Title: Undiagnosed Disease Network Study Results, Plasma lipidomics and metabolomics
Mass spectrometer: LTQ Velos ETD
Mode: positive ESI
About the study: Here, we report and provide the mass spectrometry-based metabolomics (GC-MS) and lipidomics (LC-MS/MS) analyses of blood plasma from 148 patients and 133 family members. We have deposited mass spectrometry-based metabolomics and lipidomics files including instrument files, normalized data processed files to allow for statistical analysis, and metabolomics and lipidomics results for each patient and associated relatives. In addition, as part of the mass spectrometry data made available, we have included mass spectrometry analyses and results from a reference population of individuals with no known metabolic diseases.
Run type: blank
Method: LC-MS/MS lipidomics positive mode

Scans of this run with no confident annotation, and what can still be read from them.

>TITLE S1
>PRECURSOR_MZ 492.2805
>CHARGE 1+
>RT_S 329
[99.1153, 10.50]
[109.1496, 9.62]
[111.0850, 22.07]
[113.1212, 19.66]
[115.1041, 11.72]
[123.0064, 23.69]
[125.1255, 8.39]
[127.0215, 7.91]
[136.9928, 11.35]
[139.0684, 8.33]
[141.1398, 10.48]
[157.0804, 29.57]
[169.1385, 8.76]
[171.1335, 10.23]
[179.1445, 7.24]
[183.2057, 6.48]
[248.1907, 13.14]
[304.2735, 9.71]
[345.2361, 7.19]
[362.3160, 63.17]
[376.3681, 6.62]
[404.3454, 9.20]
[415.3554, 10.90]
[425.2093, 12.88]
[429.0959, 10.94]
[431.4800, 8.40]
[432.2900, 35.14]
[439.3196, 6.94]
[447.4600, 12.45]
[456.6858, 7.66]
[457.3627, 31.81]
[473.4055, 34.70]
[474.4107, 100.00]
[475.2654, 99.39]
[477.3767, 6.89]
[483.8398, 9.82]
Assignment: Tentative composition C23H42NO10+. This scan alone may not settle the call.

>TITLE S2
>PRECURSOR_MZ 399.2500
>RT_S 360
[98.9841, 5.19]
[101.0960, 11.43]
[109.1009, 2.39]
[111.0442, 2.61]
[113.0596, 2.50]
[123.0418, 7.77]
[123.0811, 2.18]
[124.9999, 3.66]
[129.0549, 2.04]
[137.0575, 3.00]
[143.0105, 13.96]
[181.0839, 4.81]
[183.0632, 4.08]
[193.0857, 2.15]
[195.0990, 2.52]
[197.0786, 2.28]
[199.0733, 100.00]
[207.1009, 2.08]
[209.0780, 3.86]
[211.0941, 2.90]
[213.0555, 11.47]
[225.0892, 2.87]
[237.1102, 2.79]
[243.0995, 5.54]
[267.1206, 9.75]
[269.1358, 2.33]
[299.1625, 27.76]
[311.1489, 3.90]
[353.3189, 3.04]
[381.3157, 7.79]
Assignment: Likely Tri(butoxyethyl)phosphate, CCCCOCCOP(=O)(OCCOCCCC)OCCOCCCC (C18H39O7P, [M+H]+).
Fragment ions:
- 98.9841: H4O4P+
- 101.0960: C6H13O+ (*CCOCCCC)
- 143.0105: C2H8O5P+
- 199.0733: C6H16O5P+
- 243.0995: C8H20O6P+
- 299.1625: C12H28O6P+ (*OP(=O)(OCCOCCCC)OCCOCCCC)
Chance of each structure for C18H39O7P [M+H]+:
- Tri(butoxyethyl)phosphate, CCCCOCCOP(=O)(OCCOCCCC)OCCOCCCC, p=0.89
- none of these, p=0.11

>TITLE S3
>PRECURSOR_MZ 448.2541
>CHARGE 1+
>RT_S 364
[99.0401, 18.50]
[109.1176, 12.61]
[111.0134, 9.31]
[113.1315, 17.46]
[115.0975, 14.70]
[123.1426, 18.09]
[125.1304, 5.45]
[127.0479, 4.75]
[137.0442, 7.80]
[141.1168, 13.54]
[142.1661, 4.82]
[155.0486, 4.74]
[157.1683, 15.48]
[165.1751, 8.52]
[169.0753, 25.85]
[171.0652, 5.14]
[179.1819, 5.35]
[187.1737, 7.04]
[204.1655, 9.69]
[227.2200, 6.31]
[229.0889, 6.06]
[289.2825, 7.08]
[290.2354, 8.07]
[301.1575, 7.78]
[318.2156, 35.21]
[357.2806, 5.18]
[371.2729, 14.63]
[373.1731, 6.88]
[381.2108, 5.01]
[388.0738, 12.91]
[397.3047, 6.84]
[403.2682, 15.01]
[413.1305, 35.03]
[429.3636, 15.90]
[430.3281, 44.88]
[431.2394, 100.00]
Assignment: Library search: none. No formula scored well. Fragments with one fitting formula: 171.0652 C8H11O4+, 115.0975 C4H11N4+.

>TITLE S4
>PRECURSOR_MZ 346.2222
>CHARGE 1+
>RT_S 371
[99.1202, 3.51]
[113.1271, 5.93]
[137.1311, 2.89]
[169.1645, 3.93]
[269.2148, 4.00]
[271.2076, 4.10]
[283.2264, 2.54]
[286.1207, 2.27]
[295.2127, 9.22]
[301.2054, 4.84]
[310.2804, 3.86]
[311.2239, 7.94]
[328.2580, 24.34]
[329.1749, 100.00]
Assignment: The ion is C17H32NO6+. This scan alone may not settle the call. Much of the strong signal is not assigned to this ion.

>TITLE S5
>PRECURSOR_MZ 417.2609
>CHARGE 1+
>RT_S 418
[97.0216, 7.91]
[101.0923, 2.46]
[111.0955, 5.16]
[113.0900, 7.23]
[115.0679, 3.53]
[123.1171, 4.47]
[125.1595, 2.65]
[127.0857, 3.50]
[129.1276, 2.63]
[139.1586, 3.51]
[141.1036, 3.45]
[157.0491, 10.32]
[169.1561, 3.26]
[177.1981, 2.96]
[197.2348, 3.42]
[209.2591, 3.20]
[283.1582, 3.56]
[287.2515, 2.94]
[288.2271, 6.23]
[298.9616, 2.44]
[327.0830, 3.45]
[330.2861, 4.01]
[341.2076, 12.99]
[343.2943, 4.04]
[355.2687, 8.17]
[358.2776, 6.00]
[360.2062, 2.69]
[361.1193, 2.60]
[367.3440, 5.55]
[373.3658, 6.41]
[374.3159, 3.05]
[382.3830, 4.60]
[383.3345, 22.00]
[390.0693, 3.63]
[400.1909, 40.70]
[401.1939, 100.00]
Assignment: Tentative composition C18H42O8P+. This ion alone may not settle the call. Much of the strong signal is not assigned to this ion.

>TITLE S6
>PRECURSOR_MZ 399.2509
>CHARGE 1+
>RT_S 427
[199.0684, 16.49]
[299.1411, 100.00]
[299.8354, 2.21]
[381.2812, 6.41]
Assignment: Tentative composition C18H40O7P+. This scan alone may not settle the call. Much of the strong signal is not assigned to this ion.

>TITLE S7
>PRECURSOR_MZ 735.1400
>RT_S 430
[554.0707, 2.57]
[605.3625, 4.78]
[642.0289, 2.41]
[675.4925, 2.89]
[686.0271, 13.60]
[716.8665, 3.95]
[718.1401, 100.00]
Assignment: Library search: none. Ranked ion formulas (unconfirmed): C32H31O20+ (score 0.24, explains 36%).

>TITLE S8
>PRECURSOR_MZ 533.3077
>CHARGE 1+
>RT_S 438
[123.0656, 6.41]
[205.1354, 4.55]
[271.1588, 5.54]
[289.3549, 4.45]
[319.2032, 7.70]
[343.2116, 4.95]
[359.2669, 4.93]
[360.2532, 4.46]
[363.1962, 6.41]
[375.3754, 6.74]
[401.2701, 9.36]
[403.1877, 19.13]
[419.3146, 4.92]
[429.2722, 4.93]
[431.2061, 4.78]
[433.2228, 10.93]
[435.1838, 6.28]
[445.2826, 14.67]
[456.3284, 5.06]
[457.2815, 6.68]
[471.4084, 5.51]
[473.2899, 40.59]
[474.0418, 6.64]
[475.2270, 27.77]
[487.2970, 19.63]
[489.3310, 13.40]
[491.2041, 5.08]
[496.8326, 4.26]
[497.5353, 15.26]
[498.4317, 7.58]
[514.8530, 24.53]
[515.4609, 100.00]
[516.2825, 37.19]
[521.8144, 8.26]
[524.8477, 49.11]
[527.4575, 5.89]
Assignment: Tentative composition C25H45N2O10+. This ion alone may not settle the call.

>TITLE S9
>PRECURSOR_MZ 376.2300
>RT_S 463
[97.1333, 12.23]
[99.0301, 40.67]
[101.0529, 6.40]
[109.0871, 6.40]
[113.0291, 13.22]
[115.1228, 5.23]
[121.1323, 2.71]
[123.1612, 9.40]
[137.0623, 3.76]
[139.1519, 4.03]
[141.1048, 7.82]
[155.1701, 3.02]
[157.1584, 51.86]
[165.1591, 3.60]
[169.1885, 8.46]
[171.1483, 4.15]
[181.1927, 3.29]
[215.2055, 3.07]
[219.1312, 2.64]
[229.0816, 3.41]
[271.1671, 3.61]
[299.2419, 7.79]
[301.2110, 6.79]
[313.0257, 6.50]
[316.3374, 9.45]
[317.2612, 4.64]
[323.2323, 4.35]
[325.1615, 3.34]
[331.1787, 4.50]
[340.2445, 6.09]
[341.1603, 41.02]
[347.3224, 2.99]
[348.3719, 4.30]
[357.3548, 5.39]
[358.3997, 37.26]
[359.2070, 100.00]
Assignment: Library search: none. No formula scored well. Fragments with one fitting formula: 157.1584 C10H21O+, 115.1228 C6H15N2+.

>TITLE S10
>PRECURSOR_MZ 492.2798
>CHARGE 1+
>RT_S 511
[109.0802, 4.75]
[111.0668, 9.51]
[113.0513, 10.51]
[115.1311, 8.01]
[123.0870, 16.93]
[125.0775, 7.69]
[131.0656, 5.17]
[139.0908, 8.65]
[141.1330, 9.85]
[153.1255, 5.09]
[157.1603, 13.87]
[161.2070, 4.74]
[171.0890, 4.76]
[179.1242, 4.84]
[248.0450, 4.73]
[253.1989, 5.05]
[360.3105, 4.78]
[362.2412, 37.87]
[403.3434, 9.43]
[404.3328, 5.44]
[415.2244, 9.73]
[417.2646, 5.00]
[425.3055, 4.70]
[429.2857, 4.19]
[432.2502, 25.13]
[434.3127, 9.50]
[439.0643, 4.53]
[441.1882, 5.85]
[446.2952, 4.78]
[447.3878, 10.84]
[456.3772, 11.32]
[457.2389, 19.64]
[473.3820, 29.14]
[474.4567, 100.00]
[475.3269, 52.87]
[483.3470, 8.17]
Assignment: The ion is C23H42NO10+. This scan alone may not settle the call.

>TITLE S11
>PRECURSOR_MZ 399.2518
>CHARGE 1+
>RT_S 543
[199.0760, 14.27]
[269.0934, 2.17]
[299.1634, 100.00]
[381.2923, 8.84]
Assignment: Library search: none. Ranked ion formulas (unconfirmed): C17H39N2O6S+ (score 0.44, explains 65%).

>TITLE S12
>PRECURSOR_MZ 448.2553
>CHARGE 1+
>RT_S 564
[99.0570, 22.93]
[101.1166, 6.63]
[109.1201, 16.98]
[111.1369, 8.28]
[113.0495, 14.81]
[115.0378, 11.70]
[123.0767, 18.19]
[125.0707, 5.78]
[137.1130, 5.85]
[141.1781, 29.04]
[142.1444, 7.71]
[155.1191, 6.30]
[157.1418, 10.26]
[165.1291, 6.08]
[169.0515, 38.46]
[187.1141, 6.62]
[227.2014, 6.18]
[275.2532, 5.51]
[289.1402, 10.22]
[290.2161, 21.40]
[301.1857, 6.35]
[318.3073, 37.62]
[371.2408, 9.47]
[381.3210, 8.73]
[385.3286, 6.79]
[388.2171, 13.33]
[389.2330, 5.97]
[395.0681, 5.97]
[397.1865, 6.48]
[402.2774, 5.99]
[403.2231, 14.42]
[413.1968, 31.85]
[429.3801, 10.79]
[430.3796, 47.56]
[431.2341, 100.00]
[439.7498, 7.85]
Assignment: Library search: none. No formula scored well. Fragments with one fitting formula: 169.0515 C9H5N4+, 125.0707 C6H9N2O+.

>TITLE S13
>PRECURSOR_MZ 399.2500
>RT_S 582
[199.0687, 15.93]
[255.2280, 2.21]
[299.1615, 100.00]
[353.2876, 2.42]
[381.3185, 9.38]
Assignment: [M+H]+ of C18H39O7P; a weak lead is Tri(butoxyethyl)phosphate, CCCCOCCOP(=O)(OCCOCCCC)OCCOCCCC or something close to it.
Fragment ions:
- 299.1615: C12H28O6P+
Chance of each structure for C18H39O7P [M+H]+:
- Tri(butoxyethyl)phosphate, CCCCOCCOP(=O)(OCCOCCCC)OCCOCCCC, p=0.63
- tris[1-(2-methylpropoxy)ethyl] phosphate, CC(C)COC(C)OP(=O)(OC(C)OCC(C)C)OC(C)OCC(C)C, p=0.06
- none of these, p=0.31

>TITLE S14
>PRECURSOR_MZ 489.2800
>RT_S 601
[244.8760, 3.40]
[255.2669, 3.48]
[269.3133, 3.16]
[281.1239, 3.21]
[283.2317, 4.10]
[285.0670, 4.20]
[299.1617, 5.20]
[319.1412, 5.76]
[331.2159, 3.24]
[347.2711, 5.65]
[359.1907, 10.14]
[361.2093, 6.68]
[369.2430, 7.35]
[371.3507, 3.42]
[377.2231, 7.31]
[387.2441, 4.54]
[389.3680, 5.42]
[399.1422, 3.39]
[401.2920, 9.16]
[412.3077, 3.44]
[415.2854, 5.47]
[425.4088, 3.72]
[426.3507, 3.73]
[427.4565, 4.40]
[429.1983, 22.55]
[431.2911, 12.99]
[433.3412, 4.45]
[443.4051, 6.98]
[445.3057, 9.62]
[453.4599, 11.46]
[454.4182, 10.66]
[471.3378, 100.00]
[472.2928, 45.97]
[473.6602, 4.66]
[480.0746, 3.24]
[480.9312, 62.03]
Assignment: Tentative composition C26H42NaO7+. This scan alone may not settle the call.

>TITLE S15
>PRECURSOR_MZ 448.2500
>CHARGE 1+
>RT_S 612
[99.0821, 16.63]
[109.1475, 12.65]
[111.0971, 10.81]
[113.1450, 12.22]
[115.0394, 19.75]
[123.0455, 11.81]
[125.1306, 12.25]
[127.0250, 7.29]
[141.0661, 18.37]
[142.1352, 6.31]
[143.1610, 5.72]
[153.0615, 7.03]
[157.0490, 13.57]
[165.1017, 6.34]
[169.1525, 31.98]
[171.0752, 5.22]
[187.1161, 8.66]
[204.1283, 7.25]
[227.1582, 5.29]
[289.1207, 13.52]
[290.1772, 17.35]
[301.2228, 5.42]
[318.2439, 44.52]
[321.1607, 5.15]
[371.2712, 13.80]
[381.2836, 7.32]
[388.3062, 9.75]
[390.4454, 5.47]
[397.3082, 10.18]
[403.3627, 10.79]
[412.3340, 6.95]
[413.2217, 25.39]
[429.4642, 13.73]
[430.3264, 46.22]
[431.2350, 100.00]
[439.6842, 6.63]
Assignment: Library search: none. No formula scored well. Fragments with one fitting formula: 141.0661 C6H9N2O2+, 115.0394 C5H7O3+.

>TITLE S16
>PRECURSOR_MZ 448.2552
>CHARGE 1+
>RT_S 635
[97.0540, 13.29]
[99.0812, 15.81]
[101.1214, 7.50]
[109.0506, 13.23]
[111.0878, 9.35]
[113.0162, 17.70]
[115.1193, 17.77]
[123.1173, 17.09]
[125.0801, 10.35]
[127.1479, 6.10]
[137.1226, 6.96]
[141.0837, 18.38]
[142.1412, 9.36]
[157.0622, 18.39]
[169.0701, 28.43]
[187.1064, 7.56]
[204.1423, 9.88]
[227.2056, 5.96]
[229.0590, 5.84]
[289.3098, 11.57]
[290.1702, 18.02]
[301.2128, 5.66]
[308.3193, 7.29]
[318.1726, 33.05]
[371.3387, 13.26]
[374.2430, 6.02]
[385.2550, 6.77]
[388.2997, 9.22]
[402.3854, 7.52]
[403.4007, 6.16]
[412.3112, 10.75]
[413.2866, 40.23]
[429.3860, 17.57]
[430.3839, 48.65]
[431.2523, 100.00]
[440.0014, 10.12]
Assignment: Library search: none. No formula scored well. Fragments with one fitting formula: 127.1479 C9H19+, 123.1173 C9H15+, 109.0506 C4H5N4+.
